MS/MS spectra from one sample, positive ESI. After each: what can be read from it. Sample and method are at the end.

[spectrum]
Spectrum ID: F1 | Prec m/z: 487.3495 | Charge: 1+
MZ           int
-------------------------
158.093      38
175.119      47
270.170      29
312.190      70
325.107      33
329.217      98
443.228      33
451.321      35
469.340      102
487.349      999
Ion C24H47N4O6+, likely [M+H]+ of C24H46N4O6; structure open. Eluted at 5.3 min.
Peak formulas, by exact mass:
- 487.349 C24H47N4O6+ (precursor)
- 469.340 C24H45N4O5+ loss of H2O
- 329.217 C15H29N4O4+
- 270.170 C14H24NO4+
- 175.119 C6H15N4O2+
- 158.093 C6H12N3O2+

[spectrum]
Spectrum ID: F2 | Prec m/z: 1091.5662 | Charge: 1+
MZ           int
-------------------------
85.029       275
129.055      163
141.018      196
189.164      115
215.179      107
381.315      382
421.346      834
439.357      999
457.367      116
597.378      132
Tentatively CC1OC(OC2C(OC3C(OC4CCC5(C)C(CCC6(C)C5CC=C5C7CC(C)(C)C(OC8OCC(O)C(O)C8O)C(O)C7(C)CCC56C)C4(C)CO)OC(C(=O)O)C(O)C3O)OC(CO)C(O)C2O)C(O)C(O)C1O or a related isomer (C53H86O23, [M+H]+). Eluted at 5.3 min.
Candidates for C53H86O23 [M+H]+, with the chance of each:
- Kudzusaponin SA3, CC1OC(OC2C(OC3C(OC4CCC5(C)C(CCC6(C)C5CC=C5C7CC(C)(C)C(O)C(OC8OCC(O)C(O)C8O)C7(C)CCC56C)C4(C)CO)OC(C(=O)O)C(O)C3O)OC(CO)C(O)C2O)C(O)C(O)C1O 0.15
- CC1OC(OC2C(OC3C(OC4CCC5(C)C(CCC6(C)C5CC=C5C7CC(C)(C)C(OC8OCC(O)C(O)C8O)C(O)C7(C)CCC56C)C4(C)CO)OC(C(=O)O)C(O)C3O)OC(CO)C(O)C2O)C(O)C(O)C1O 0.03
- not listed 0.82
Peak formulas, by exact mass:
- 457.367 C30H49O3+
- 439.357 C30H47O2+
- 421.346 C30H45O+
- 381.315 C27H41O+
- 215.179 C16H23+
- 189.164 C14H21+
- 141.018 C6H5O4+
- 129.055 C6H9O3+
- 85.029 C4H5O2+

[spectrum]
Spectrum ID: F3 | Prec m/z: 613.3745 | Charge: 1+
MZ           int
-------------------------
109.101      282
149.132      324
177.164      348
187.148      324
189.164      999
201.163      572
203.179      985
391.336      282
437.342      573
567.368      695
Tentatively CC1(C)CCC2(C(=O)O)CCC3(C)C(=CCC4C5(C)CCC(OC6OC(C(=O)O)C(O)C(O)C6O)C(C)(CO)C5CCC43C)C2C1 or a related isomer (C36H56O10, [M+H-2H2O]+). Eluted at 5.3 min.
Peak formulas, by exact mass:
- 567.368 C35H51O6+ loss of CH2O2
- 437.342 C30H45O2+
- 391.336 C29H43+
- 203.179 C15H23+
- 201.163 C15H21+
- 189.164 C14H21+
- 187.148 C14H19+
- 177.164 C13H21+
- 149.132 C11H17+
- 109.101 C8H13+

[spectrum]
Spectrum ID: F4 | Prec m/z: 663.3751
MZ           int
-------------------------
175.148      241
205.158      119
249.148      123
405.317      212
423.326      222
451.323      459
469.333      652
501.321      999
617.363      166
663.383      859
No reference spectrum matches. No formula scored well. Mass differences fit C6H10O5 to 501.321. Eluted at 5.4 min.

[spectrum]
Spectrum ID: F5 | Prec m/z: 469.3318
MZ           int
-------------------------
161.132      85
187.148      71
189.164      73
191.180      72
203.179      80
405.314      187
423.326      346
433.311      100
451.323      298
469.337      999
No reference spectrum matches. No formula scored well. Mass differences fit H2O to 451.323, 2 H2O to 433.311, CH2O2 to 423.326. Small ions: 161.132 C12H17+. Eluted at 5.4 min.

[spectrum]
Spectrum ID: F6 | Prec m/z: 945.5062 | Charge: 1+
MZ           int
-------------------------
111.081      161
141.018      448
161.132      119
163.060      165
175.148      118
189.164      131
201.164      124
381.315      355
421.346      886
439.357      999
Ion C47H77O19+, likely [M+H]+ of C47H76O19; structure open. Eluted at 5.4 min.
Candidates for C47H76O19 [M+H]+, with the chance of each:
- Kudzusaponin SA2, CC1(C)CC2C3=CCC4C5(C)CCC(OC6OC(C(=O)O)C(O)C(O)C6OC6OC(CO)C(O)C(O)C6O)C(C)(CO)C5CCC4(C)C3(C)CCC2(C)C(OC2OCC(O)C(O)C2O)C1O 0.25
- CC1(C)CC2C3=CCC4C5(C)CCC(OC6OC(C(=O)O)C(O)C(O)C6O)C(C)(CO)C5CCC4(C)C3(C)CCC2(C)C(OC2OCC(O)C(OC3OC(CO)C(O)C(O)C3O)C2O)C1O 0.04
- not listed 0.71
Peak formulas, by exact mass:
- 439.357 C30H47O2+
- 421.346 C30H45O+
- 381.315 C27H41O+
- 201.164 C15H21+
- 189.164 C14H21+
- 175.148 C13H19+
- 163.060 C6H11O5+
- 161.132 C12H17+
- 141.018 C6H5O4+
- 111.081 C7H11O+

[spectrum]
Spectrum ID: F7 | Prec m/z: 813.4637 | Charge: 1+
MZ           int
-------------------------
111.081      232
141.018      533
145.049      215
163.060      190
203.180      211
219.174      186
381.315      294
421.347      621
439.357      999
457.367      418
Tentatively Kudzusaponin SA1, CC1(C)CC2C3=CCC4C5(C)CCC(OC6OC(C(=O)O)C(O)C(O)C6OC6OC(CO)C(O)C(O)C6O)C(C)(CO)C5CCC4(C)C3(C)CCC2(C)C(O)C1O or a related isomer (C42H68O15, [M+H]+). Eluted at 5.4 min.
Candidates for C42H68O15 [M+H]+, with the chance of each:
- Kudzusaponin SA1, CC1(C)CC2C3=CCC4C5(C)CCC(OC6OC(C(=O)O)C(O)C(O)C6OC6OC(CO)C(O)C(O)C6O)C(C)(CO)C5CCC4(C)C3(C)CCC2(C)C(O)C1O 0.16
- not listed 0.84
Peak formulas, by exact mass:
- 457.367 C30H49O3+
- 439.357 C30H47O2+
- 421.347 C30H45O+
- 381.315 C27H41O+
- 219.174 C15H23O+
- 203.180 C15H23+
- 163.060 C6H11O5+
- 145.049 C6H9O4+
- 141.018 C6H5O4+
- 111.081 C7H11O+

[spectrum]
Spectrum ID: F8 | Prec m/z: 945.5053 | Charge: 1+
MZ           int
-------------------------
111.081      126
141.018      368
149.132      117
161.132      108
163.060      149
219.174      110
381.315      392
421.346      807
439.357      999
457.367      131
Ion C47H77O19+, likely [M+H]+ of C47H76O19; structure open. Eluted at 5.4 min.
Candidates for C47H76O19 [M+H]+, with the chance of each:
- Kudzusaponin SA2, CC1(C)CC2C3=CCC4C5(C)CCC(OC6OC(C(=O)O)C(O)C(O)C6OC6OC(CO)C(O)C(O)C6O)C(C)(CO)C5CCC4(C)C3(C)CCC2(C)C(OC2OCC(O)C(O)C2O)C1O 0.25
- CC1(C)CC2C3=CCC4C5(C)CCC(OC6OC(C(=O)O)C(O)C(O)C6O)C(C)(CO)C5CCC4(C)C3(C)CCC2(C)C(OC2OCC(O)C(OC3OC(CO)C(O)C(O)C3O)C2O)C1O 0.04
- not listed 0.71
Peak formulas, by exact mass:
- 457.367 C30H49O3+
- 439.357 C30H47O2+
- 421.346 C30H45O+
- 381.315 C27H41O+
- 219.174 C15H23O+
- 163.060 C6H11O5+
- 161.132 C12H17+
- 149.132 C11H17+
- 141.018 C6H5O4+
- 111.081 C7H11O+

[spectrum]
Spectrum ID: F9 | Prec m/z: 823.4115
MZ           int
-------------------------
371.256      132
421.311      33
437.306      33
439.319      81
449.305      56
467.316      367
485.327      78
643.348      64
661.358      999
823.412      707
Ion C42H63O16+, likely [M+H]+ of C42H62O16; structure open. Eluted at 5.4 min.
Peak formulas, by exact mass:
- 823.412 C42H63O16+ (precursor)
- 661.358 C36H53O11+
- 643.348 C36H51O10+
- 485.327 C30H45O5+
- 467.316 C30H43O4+
- 449.305 C30H41O3+
- 439.319 C29H43O3+

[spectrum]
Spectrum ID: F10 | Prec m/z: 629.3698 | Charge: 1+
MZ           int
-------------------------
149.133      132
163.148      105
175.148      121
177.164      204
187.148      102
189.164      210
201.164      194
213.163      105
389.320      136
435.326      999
Tentative composition C36H53O9+. Eluted at 5.4 min.
Peak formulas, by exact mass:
- 435.326 C30H43O2+
- 389.320 C29H41+
- 213.163 C16H21+
- 201.164 C15H21+
- 189.164 C14H21+
- 187.148 C14H19+
- 177.164 C13H21+
- 175.148 C13H19+
- 163.148 C12H19+
- 149.133 C11H17+

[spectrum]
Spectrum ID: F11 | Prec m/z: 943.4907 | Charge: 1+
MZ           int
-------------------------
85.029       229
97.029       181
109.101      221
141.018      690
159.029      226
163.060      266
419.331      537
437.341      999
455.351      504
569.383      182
Ion C47H75O19+, likely [M+H]+ of C47H74O19; structure open. Class: Prenol lipids. Eluted at 5.4 min.
Peak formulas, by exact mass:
- 569.383 C35H53O6+
- 455.351 C30H47O3+
- 437.341 C30H45O2+
- 419.331 C30H43O+
- 163.060 C6H11O5+
- 159.029 C6H7O5+
- 141.018 C6H5O4+
- 109.101 C8H13+
- 97.029 C5H5O2+
- 85.029 C4H5O2+

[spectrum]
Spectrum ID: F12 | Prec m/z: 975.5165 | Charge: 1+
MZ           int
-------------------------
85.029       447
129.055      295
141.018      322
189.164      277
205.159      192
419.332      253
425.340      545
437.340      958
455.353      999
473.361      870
Tentatively CC1OC(OC2C(OC3C(OC4CCC5(C)C(CCC6(C)C5CC=C5C7CC(C)(CO)C(O)C(O)C7(C)CCC56C)C4(C)CO)OC(C(=O)O)C(O)C3O)OC(CO)C(O)C2O)C(O)C(O)C1O or a related isomer (C48H78O20, [M+H]+). Class: Prenol lipids. Eluted at 5.4 min.
Peak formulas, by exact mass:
- 473.361 C30H49O4+
- 455.353 C30H47O3+
- 437.340 C30H45O2+
- 425.340 C29H45O2+
- 419.332 C30H43O+
- 205.159 C14H21O+
- 189.164 C14H21+
- 141.018 C6H5O4+
- 129.055 C6H9O3+
- 85.029 C4H5O2+

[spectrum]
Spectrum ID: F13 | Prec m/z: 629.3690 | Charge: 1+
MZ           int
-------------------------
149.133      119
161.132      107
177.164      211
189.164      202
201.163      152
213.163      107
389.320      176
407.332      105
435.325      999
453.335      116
Tentative composition C36H53O9+. Eluted at 5.4 min.
Peak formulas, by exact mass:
- 453.335 C30H45O3+
- 435.325 C30H43O2+
- 407.332 C29H43O+
- 389.320 C29H41+
- 213.163 C16H21+
- 201.163 C15H21+
- 189.164 C14H21+
- 177.164 C13H21+
- 161.132 C12H17+
- 149.133 C11H17+

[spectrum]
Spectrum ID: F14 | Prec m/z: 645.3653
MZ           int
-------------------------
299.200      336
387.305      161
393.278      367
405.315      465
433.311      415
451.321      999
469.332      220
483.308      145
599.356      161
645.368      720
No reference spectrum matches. Ranked ion formulas (unconfirmed): C36H53O10+ (89% of fragment height). Mass differences fit C6H8O6 to 469.332. Eluted at 5.4 min.

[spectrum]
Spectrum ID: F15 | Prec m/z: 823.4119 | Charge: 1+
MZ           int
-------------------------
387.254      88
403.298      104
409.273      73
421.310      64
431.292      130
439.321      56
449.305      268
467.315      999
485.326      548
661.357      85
Ion C42H63O16+, likely [M+H]+ of C42H62O16; structure open. Eluted at 5.4 min.
Candidates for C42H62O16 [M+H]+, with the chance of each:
- CC12CC(OC1=O)C1(C)CCC3(C)C(=CC(=O)C4C5(C)CCC(OC6OC(C(=O)O)C(O)C(O)C6OC6OC(CO)C(O)C(O)C6O)C(C)(CO)C5CCC43C)C1C2 (in silico) 0.18
- not listed 0.82
Peak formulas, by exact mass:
- 661.357 C36H53O11+
- 485.326 C30H45O5+
- 467.315 C30H43O4+
- 449.305 C30H41O3+
- 439.321 C29H43O3+
- 421.310 C29H41O2+
- 409.273 C27H37O3+
- 403.298 C29H39O+
- 387.254 C24H35O4+

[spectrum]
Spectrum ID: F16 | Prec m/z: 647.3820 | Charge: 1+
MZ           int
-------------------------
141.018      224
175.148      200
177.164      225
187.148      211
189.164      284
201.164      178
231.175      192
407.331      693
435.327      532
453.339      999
The ion is C36H55O10+. Eluted at 5.5 min.
Peak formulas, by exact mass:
- 435.327 C30H43O2+
- 407.331 C29H43O+
- 231.175 C16H23O+
- 201.164 C15H21+
- 189.164 C14H21+
- 187.148 C14H19+
- 177.164 C13H21+
- 175.148 C13H19+
- 141.018 C6H5O4+

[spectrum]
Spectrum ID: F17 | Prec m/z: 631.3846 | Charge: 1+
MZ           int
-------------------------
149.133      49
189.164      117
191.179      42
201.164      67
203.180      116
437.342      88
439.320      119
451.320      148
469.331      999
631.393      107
Tentative composition C36H55O9+. Eluted at 5.5 min.
Peak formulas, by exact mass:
- 469.331 C30H45O4+
- 451.320 C30H43O3+
- 439.320 C29H43O3+
- 437.342 C30H45O2+
- 203.180 C15H23+
- 201.164 C15H21+
- 191.179 C14H23+
- 189.164 C14H21+
- 149.133 C11H17+

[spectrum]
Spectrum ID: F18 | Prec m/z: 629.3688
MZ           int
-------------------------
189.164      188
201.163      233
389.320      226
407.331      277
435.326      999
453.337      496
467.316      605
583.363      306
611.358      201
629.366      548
Tentative composition C36H53O9+. A better scan would help confirm this. Eluted at 5.5 min.
Peak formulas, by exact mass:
- 629.366 C36H53O9+ (precursor)
- 611.358 C36H51O8+ loss of H2O
- 583.363 C35H51O7+ loss of CH2O2
- 467.316 C30H43O4+
- 453.337 C30H45O3+
- 435.326 C30H43O2+
- 407.331 C29H43O+
- 389.320 C29H41+
- 201.163 C15H21+
- 189.164 C14H21+

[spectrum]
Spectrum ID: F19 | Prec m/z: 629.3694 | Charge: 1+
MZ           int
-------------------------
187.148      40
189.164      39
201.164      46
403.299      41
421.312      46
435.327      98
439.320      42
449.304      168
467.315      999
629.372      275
Tentative composition C36H53O9+. Eluted at 5.5 min.
Peak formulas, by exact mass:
- 629.372 C36H53O9+ (precursor)
- 467.315 C30H43O4+
- 449.304 C30H41O3+
- 439.320 C29H43O3+
- 435.327 C30H43O2+
- 421.312 C29H41O2+
- 403.299 C29H39O+
- 201.164 C15H21+

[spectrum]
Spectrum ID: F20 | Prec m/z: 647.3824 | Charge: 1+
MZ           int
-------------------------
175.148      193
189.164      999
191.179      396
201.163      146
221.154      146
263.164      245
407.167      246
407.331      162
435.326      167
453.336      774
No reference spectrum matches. No formula scored well. Eluted at 5.5 min.

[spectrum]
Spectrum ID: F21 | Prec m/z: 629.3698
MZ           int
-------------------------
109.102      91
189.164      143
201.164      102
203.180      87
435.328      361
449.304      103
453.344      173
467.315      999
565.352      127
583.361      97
Tentative composition C36H53O9+. A better scan would help confirm this. Eluted at 5.5 min.
Peak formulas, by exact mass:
- 583.361 C35H51O7+ loss of CH2O2
- 565.352 C35H49O6+ loss of CH2O2 + H2O
- 467.315 C30H43O4+
- 449.304 C30H41O3+
- 203.180 C15H23+
- 201.164 C15H21+
- 189.164 C14H21+
- 109.102 C8H13+

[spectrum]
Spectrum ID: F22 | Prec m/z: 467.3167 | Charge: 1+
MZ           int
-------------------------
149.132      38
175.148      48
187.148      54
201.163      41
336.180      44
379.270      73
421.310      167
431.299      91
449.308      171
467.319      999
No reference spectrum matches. No formula scored well. Small ions: 149.132 C11H17+. Eluted at 5.5 min.

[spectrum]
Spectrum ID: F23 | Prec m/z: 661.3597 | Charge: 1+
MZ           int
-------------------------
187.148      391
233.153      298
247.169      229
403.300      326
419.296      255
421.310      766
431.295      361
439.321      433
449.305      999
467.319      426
Tentative composition C36H53O11+. Eluted at 5.5 min.
Peak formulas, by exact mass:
- 449.305 C30H41O3+
- 439.321 C29H43O3+
- 431.295 C30H39O2+
- 421.310 C29H41O2+
- 419.296 C29H39O2+
- 403.300 C29H39O+
- 247.169 C16H23O2+
- 233.153 C15H21O2+
- 187.148 C14H19+

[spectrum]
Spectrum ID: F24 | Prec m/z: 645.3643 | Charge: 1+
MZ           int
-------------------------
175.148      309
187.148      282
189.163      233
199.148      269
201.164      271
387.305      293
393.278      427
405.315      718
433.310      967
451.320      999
Tentative composition C36H53O10+. Eluted at 5.6 min.
Peak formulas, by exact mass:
- 451.320 C30H43O3+
- 433.310 C30H41O2+
- 405.315 C29H41O+
- 393.278 C27H37O2+
- 387.305 C29H39+
- 201.164 C15H21+
- 199.148 C15H19+
- 189.163 C14H21+
- 187.148 C14H19+
- 175.148 C13H19+

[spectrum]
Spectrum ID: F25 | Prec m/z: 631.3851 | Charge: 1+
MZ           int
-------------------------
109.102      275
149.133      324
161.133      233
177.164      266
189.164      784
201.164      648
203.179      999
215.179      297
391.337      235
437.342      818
Tentatively CC1(C)CCC2(C(=O)O)CCC3(C)C(=CCC4C5(C)CCC(OC6OC(C(=O)O)C(O)C(O)C6O)C(C)(CO)C5CCC43C)C2C1 or a related isomer (C36H56O10, [M+H-H2O]+). Eluted at 5.6 min.
Candidates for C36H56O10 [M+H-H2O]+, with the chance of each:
- CC1(C)CCC2(C(=O)O)CCC3(C)C(=CCC4C5(C)CCC(OC6OC(C(=O)O)C(O)C(O)C6O)C(C)(CO)C5CCC43C)C2C1 0.27
- not listed 0.73
Peak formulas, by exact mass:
- 437.342 C30H45O2+
- 391.337 C29H43+
- 215.179 C16H23+
- 203.179 C15H23+
- 201.164 C15H21+
- 189.164 C14H21+
- 177.164 C13H21+
- 161.133 C12H17+
- 149.133 C11H17+
- 109.102 C8H13+

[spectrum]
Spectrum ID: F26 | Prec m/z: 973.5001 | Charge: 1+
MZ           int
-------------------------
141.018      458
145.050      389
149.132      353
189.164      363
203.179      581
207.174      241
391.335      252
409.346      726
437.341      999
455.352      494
Tentatively CC1(C)CCC2(C(=O)OC3OC(CO)C(O)C(O)C3O)CCC3(C)C(=CCC4C5(C)CCC(OC6OC(CO)C(O)C(OC7OC(C(=O)O)C(O)C(O)C7O)C6O)C(C)(CO)C5CCC43C)C2C1 or a related isomer (C48H76O20, [M+H]+). Class: Prenol lipids. Eluted at 5.6 min.
Peak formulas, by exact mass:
- 455.352 C30H47O3+
- 437.341 C30H45O2+
- 409.346 C29H45O+
- 391.335 C29H43+
- 207.174 C14H23O+
- 203.179 C15H23+
- 189.164 C14H21+
- 149.132 C11H17+
- 145.050 C6H9O4+
- 141.018 C6H5O4+

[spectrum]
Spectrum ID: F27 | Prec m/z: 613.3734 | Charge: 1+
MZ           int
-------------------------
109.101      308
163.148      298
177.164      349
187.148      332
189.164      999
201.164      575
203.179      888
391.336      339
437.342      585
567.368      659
Tentatively CC1(C)CCC2(C(=O)O)CCC3(C)C(=CCC4C5(C)CCC(OC6OC(C(=O)O)C(O)C(O)C6O)C(C)(CO)C5CCC43C)C2C1 or a related isomer (C36H56O10, [M+H-2H2O]+). Class: Prenol lipids. Eluted at 5.6 min.
Peak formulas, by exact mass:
- 567.368 C35H51O6+ loss of CH2O2
- 437.342 C30H45O2+
- 391.336 C29H43+
- 203.179 C15H23+
- 201.164 C15H21+
- 189.164 C14H21+
- 187.148 C14H19+
- 177.164 C13H21+
- 163.148 C12H19+
- 109.101 C8H13+

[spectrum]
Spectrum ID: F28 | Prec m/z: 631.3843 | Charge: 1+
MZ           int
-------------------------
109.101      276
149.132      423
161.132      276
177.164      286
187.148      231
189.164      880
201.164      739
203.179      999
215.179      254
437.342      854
Tentatively CC1(C)CCC2(C(=O)O)CCC3(C)C(=CCC4C5(C)CCC(OC6OC(C(=O)O)C(O)C(O)C6O)C(C)(CO)C5CCC43C)C2C1 or a related isomer (C36H56O10, [M+H-H2O]+). Eluted at 5.6 min.
Candidates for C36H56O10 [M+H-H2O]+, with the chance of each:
- CC1(C)CCC2(C(=O)O)CCC3(C)C(=CCC4C5(C)CCC(OC6OC(C(=O)O)C(O)C(O)C6O)C(C)(CO)C5CCC43C)C2C1 0.27
- not listed 0.73
Peak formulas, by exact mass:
- 437.342 C30H45O2+
- 215.179 C16H23+
- 203.179 C15H23+
- 201.164 C15H21+
- 189.164 C14H21+
- 187.148 C14H19+
- 177.164 C13H21+
- 161.132 C12H17+
- 149.132 C11H17+
- 109.101 C8H13+

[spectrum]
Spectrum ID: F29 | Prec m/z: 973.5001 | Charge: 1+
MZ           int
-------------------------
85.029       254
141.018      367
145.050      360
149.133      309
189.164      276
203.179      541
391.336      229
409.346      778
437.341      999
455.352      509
Tentatively CC1(C)CCC2(C(=O)OC3OC(CO)C(O)C(O)C3O)CCC3(C)C(=CCC4C5(C)CCC(OC6OC(CO)C(O)C(OC7OC(C(=O)O)C(O)C(O)C7O)C6O)C(C)(CO)C5CCC43C)C2C1 or a related isomer (C48H76O20, [M+H]+). Class: Prenol lipids. Eluted at 5.6 min.
Peak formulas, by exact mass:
- 455.352 C30H47O3+
- 437.341 C30H45O2+
- 409.346 C29H45O+
- 391.336 C29H43+
- 203.179 C15H23+
- 189.164 C14H21+
- 149.133 C11H17+
- 145.050 C6H9O4+
- 141.018 C6H5O4+
- 85.029 C4H5O2+

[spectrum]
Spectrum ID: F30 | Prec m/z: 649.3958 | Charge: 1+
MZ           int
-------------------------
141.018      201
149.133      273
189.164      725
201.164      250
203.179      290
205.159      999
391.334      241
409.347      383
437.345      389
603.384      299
[M+H]+ of C36H56O10; probably CC1(C)CCC2(C(=O)O)CCC3(C)C(=CCC4C5(C)CCC(OC6OC(C(=O)O)C(O)C(O)C6O)C(C)(CO)C5CCC43C)C2C1 or a near isomer. Eluted at 5.6 min.
Candidates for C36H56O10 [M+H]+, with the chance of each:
- CC1(C)CCC2(C(=O)O)CCC3(C)C(=CCC4C5(C)CCC(OC6OC(C(=O)O)C(O)C(O)C6O)C(C)(CO)C5CCC43C)C2C1 0.15
- not listed 0.85
Peak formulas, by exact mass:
- 409.347 C29H45O+
- 205.159 C14H21O+
- 203.179 C15H23+
- 201.164 C15H21+
- 189.164 C14H21+
- 149.133 C11H17+
- 141.018 C6H5O4+

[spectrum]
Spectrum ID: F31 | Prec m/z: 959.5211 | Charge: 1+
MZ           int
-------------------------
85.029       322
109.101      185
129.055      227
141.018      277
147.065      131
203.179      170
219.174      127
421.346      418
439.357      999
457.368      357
Tentatively soyasaponin A3, CC1OC(OC2C(OC3C(OC4CCC5(C)C(CCC6(C)C5CC=C5C7CC(C)(C)C(O)C(O)C7(C)CCC56C)C4(C)CO)OC(C(=O)O)C(O)C3O)OC(CO)C(O)C2O)C(O)C(O)C1O or a related isomer (C48H78O19, [M+H]+). Eluted at 5.6 min.
Candidates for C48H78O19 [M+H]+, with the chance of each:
- CC1OC(OC2C(OC3C(OC4CCC5(C)C(CCC6(C)C5CC=C5C7CC(C)(CO)CC(O)C7(C)CCC56C)C4(C)CO)OC(C(=O)O)C(O)C3O)OC(CO)C(O)C2O)C(O)C(O)C1O 0.20
- soyasaponin A3, CC1OC(OC2C(OC3C(OC4CCC5(C)C(CCC6(C)C5CC=C5C7CC(C)(C)C(O)C(O)C7(C)CCC56C)C4(C)CO)OC(C(=O)O)C(O)C3O)OC(CO)C(O)C2O)C(O)C(O)C1O 0.10
- not listed 0.70
Peak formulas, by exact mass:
- 457.368 C30H49O3+
- 439.357 C30H47O2+
- 421.346 C30H45O+
- 219.174 C15H23O+
- 203.179 C15H23+
- 147.065 C6H11O4+
- 141.018 C6H5O4+
- 129.055 C6H9O3+
- 109.101 C8H13+
- 85.029 C4H5O2+

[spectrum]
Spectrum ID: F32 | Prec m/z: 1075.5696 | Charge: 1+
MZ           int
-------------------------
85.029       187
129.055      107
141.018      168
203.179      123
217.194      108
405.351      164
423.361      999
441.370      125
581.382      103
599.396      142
[M+H]+ of C53H86O22; probably CC1OC(OC2CC(C)(C)CC3C4=CCC5C6(C)CCC(OC7OC(C(=O)O)C(O)C(O)C7OC7OC(CO)C(O)C(O)C7OC7OCC(O)C(O)C7O)C(C)(CO)C6CCC5(C)C4(C)CCC23C)C(O)C(O)C1O or a near isomer. Eluted at 5.6 min.
Peak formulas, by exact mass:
- 599.396 C36H55O7+
- 423.361 C30H47O+
- 405.351 C30H45+
- 217.194 C16H25+
- 203.179 C15H23+
- 141.018 C6H5O4+
- 129.055 C6H9O3+
- 85.029 C4H5O2+

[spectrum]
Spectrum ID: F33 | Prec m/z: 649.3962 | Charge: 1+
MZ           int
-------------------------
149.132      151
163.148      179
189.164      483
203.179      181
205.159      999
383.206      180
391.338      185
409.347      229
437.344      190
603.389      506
[M+H]+ of C36H56O10; probably CC1(C)CCC2(C(=O)O)CCC3(C)C(=CCC4C5(C)CCC(OC6OC(C(=O)O)C(O)C(O)C6O)C(C)(CO)C5CCC43C)C2C1 or a near isomer. Eluted at 5.6 min.
Candidates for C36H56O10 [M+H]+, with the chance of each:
- CC1(C)CCC2(C(=O)O)CCC3(C)C(=CCC4C5(C)CCC(OC6OC(C(=O)O)C(O)C(O)C6O)C(C)(CO)C5CCC43C)C2C1 0.15
- not listed 0.85
Peak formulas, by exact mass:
- 603.389 C35H55O8+ loss of CH2O2
- 409.347 C29H45O+
- 383.206 C20H31O7+
- 205.159 C14H21O+
- 203.179 C15H23+
- 189.164 C14H21+
- 163.148 C12H19+
- 149.132 C11H17+

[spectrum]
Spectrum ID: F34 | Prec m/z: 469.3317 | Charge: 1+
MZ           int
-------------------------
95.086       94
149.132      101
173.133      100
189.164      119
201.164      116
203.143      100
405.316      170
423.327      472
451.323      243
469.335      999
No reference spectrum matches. No formula scored well. Mass differences fit H2O to 451.323, CH2O2 to 423.327, CH2O2 + H2O to 405.316. Small ions: 173.133 C13H17+, 149.132 C11H17+, 95.086 C7H11+. Eluted at 5.6 min.

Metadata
Organism or sample type: Sesbania emerus
Mass spectrometer: Orbitrap Fusion
Study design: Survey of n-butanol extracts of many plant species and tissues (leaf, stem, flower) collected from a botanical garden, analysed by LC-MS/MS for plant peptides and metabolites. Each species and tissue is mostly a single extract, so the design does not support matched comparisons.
Setting: botanical garden, adult live plants
Project: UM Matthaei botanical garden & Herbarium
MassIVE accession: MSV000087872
